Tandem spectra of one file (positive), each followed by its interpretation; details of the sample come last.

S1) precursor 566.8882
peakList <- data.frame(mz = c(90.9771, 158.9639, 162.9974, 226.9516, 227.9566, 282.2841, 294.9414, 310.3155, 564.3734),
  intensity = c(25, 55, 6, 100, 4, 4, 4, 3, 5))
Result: Likely inorganic or metal-containing ion. Confidence 0.80. RT = 12.0 min

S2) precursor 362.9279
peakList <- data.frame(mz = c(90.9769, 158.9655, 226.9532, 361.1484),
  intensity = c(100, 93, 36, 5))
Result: Likely inorganic or metal-containing ion. Confidence 0.80. RT = 11.9 min

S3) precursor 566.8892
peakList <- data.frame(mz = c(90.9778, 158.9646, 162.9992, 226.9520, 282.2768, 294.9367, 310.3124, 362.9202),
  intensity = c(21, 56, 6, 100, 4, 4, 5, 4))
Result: Likely inorganic or metal-containing ion. Confidence 0.80. RT = 11.5 min

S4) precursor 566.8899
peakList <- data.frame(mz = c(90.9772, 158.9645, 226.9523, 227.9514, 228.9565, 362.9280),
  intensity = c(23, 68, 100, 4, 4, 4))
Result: Likely inorganic or metal-containing ion. Confidence 0.80. RT = 12.2 min

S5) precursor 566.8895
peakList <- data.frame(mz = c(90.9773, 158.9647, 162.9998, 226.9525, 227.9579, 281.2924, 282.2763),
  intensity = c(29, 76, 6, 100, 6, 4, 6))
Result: Likely inorganic or metal-containing ion. Confidence 0.80. RT = 12.1 min

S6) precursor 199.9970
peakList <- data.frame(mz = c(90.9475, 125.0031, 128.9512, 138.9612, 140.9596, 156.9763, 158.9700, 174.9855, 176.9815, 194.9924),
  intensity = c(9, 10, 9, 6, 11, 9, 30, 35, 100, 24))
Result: Likely inorganic or metal-containing ion. Confidence 0.80. RT = 12.4 min

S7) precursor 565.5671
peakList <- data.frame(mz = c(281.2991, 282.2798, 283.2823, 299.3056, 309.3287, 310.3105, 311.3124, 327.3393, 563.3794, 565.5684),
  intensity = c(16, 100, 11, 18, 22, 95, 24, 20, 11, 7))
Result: Likely N-[2-(hexadecanoylamino)ethyl]octadecanamide, CCCCCCCCCCCCCCCCCC(=O)NCCNC(=O)CCCCCCCCCCCCCCC or a close isomer (C36H72N2O2, [M+H]+). Class: Fatty Acyls. This scan alone may not settle the call. Confidence 0.73. RT = 10.3 min.
Annotated peaks: m/z 282.2798 C18H36NO+ | m/z 299.3056 C18H39N2O+ | m/z 310.3105 C20H40NO+ | m/z 565.5684 C36H73N2O2+ precursor
Ranked candidates for C36H72N2O2 [M+H]+: N-[2-(hexadecanoylamino)ethyl]octadecanamide, CCCCCCCCCCCCCCCCCC(=O)NCCNC(=O)CCCCCCCCCCCCCCC: 73% | none of these: 27%

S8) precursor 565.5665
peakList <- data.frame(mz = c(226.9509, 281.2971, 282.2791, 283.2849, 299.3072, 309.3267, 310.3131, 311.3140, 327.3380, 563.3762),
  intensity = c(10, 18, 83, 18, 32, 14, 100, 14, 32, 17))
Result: Composition C36H73N2O2+; not identified further. This scan alone may not settle the call. RT = 10.2 min

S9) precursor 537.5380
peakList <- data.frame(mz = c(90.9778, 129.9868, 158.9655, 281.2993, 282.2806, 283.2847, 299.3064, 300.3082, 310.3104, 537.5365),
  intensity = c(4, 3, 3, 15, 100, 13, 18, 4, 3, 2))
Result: Best ion formula, uncertain: C34H69N2O2+. This scan alone may not settle the call. RT = 11.7 min

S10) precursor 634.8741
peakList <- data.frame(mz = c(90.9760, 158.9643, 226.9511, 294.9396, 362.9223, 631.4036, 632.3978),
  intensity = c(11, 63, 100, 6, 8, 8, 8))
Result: Likely inorganic or metal-containing ion. Confidence 0.80. RT = 11.1 min

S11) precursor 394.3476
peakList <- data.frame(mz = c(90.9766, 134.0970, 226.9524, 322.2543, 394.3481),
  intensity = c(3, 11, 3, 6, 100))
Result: Tentatively DODPA, CC(C)(C)CC(C)(C)c1ccc(Nc2ccc(C(C)(C)CC(C)(C)C)cc2)cc1 (C28H43N, [M+H]+). Class: Benzene and substituted derivatives. Confidence 0.55. RT = 10.1 min.
Annotated peaks: m/z 134.0970 C9H12N+ | m/z 322.2543 C23H32N+ (loss of C5H12) | m/z 394.3481 C28H44N+ precursor
Ranked candidates for C28H43N [M+H]+: DODPA, CC(C)(C)CC(C)(C)c1ccc(Nc2ccc(C(C)(C)CC(C)(C)C)cc2)cc1: 55% | CCCCCC(C)(C)c1ccc(Nc2ccc(C(C)(C)CCCCC)cc2)cc1: 7% | CCC(C)(C)C(C)(C)c1ccc(Nc2ccc(C(C)(C)C(C)(C)CC)cc2)cc1: 4% | none of these: 34%

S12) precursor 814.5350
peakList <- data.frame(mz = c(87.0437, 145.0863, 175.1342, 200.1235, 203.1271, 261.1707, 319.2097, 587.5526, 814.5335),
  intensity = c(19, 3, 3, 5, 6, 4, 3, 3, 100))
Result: Low-mass fragments fit 145.0863 C7H13O3+, 87.0437 C4H7O2+. RT = 10.3 min

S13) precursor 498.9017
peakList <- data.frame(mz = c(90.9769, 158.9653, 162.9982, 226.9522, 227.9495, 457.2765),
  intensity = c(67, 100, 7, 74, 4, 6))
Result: Probably not a sample metabolite as such: salt cluster ion, C7H3O10F6Na6+. Confidence 0.96. RT = 11.5 min

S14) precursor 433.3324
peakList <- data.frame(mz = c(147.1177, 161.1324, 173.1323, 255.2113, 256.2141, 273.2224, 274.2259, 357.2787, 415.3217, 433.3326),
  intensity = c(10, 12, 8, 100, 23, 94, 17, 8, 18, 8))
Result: Tentatively Barbourgenin, CC1C2C(CC3C4CCC5CC(O)CCC5(C)C4CCC32C)OC12CCC(CO)CO2 or a related isomer (C27H44O4, [M+H]+). Confidence 0.50. RT = 7.3 min.
Annotated peaks: m/z 147.1177 C11H15+ | m/z 161.1324 C12H17+ | m/z 173.1323 C13H17+ | m/z 255.2113 C19H27+ | m/z 273.2224 C19H29O+ | m/z 357.2787 C24H37O2+ (loss of C3H8O2) | m/z 415.3217 C27H43O3+ (loss of H2O) | m/z 433.3326 C27H45O4+ precursor

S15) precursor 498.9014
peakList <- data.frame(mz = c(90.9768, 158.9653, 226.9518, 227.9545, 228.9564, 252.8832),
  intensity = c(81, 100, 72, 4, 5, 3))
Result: Probably not a sample metabolite as such: salt cluster ion, C7H3O10F6Na6+. Confidence 0.96. RT = 12.2 min

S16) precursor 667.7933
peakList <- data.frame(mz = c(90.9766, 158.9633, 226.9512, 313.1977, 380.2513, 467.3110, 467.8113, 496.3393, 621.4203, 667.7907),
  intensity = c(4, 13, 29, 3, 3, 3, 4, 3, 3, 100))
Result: Likely inorganic or metal-containing ion. This scan alone may not settle the call. Confidence 0.78. RT = 11.5 min

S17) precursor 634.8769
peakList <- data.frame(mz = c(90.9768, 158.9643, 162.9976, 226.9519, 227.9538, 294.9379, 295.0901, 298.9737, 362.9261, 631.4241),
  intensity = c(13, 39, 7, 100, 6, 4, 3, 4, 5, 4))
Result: Likely inorganic or metal-containing ion. Confidence 0.80. RT = 11.9 min

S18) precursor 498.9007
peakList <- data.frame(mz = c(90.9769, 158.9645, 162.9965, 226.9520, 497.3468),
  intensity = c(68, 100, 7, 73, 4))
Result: Probably not a sample metabolite as such: salt cluster ion, C7H3O10F6Na6+. Confidence 0.96. RT = 12.0 min

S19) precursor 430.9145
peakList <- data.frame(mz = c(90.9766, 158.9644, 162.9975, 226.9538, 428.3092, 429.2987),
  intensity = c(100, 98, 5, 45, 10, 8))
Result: Probably not a sample metabolite as such: salt cluster ion, C6H6O12Na7+. Confidence 0.84. RT = 11.4 min

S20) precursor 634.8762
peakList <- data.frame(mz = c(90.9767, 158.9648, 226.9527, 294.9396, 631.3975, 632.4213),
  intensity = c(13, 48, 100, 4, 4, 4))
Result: Likely inorganic or metal-containing ion. Confidence 0.80. RT = 11.3 min

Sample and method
Species: Mus musculus
Instrument: maXis
Study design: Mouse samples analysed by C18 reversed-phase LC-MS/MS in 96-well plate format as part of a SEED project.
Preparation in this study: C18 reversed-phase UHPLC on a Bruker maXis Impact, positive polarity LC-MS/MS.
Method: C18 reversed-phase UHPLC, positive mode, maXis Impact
Project: SEED - select analysis files
